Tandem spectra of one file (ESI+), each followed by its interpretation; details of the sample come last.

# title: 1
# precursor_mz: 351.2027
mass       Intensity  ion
110.0697   2
114.1010   2
129.1023   3
131.1279   5
162.0652   5          C8H8N3O+
175.0399   2
177.0580   2
178.0610   2
181.0885   2
190.0632   13         C11H10O3+•
191.0349   2
191.0676   4
193.0864   10         C11H13O3+
206.0562   7          C9H8N3O3+
221.0813   100        C12H13O4+
222.0841   13
351.2023   11         C17H27N4O4+ precursor
END
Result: Tentative composition C17H27N4O4+. Confidence 0.70. Retention 178 s.

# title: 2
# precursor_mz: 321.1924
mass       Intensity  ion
120.0817   3
124.0758   14         C7H10NO+
136.0751   20         C8H10NO+
148.0535   4
163.0750   16         C10H11O2+
164.0716   57         C9H10NO2+
176.0482   4
182.0813   8          C9H12NO3+
191.0706   100        C11H11O3+
192.0738   16
193.0777   4
261.1573   3
262.1413   5
321.1892   5          C16H25N4O3+ precursor
END
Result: C16H25N4O3+; most likely C16H24N4O3 as [M+H]+. No structure assigned. Class: Cinnamic acids and derivatives. Confidence 0.76. Retention 188 s.
Ranked candidates for C16H24N4O3 [M+H]+: COc1ccc(C=CC(=O)NCCCCN=C(N)N)cc1OC: 39% | something else: 61%

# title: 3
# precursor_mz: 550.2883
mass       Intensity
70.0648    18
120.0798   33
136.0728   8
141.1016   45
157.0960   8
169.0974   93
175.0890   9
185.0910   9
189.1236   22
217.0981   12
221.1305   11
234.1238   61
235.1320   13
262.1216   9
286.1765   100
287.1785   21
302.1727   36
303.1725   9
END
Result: By mass alone: 169.0974 C8H13N2O2+, 70.0648 C4H8N+. Commonly read as 70.0648 (proline immonium), though other structures fit. Retention 193 s.

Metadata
Organism: Acinonyx jubatus
Acquired on: maXis
Preparation in this study: Dried stool extracted with 50% methanol, homogenized, centrifuged; UHPLC Kinetex C18 with water/acetonitrile 0.1% formic acid gradient; maXis Q-TOF, positive ESI, data-dependent MS/MS.
Material: feces
Health: healthy
Project: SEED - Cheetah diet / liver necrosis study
